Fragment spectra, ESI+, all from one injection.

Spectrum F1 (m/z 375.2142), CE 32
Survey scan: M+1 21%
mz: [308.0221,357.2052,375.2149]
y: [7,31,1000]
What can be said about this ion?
Ion formula C20H32NaO5+; adduct and structure open. A better scan would help confirm this. (p = 0.97). It comes off at 711 s.
Assigned peaks: 375.2149 precursor | 357.2052 C20H30NaO4+ (loss of H2O)
Chance of each structure for C20H32O5 [M+Na]+: PGI2, CCCCCC(O)C=CC1C(O)CC2OC(=CCCCC(=O)O)CC21: 14% | Prostaglandin E2, CCCCCC(O)C=CC1C(O)CC(=O)C1CC=CCCCC(=O)O: 7% | other: 79%

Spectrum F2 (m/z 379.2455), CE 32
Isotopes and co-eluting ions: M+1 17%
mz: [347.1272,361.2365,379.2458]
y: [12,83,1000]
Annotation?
Tentative composition C20H36NaO5+. A better scan would help confirm this. (p = 0.87). It comes off at 711 s.
Assigned peaks: 379.2458 precursor | 361.2365 C20H34NaO4+ (loss of H2O)

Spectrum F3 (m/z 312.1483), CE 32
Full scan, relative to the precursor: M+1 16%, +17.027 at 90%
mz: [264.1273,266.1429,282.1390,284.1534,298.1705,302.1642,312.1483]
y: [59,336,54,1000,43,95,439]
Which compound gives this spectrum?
Likely calcium adduct ion: CaC14H26NO4+. (p = 0.62). It comes off at 712 s.

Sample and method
Mass spectrometer: Thermo Q Exactive HF-X Orbitrap
Run type: pooled QC
Run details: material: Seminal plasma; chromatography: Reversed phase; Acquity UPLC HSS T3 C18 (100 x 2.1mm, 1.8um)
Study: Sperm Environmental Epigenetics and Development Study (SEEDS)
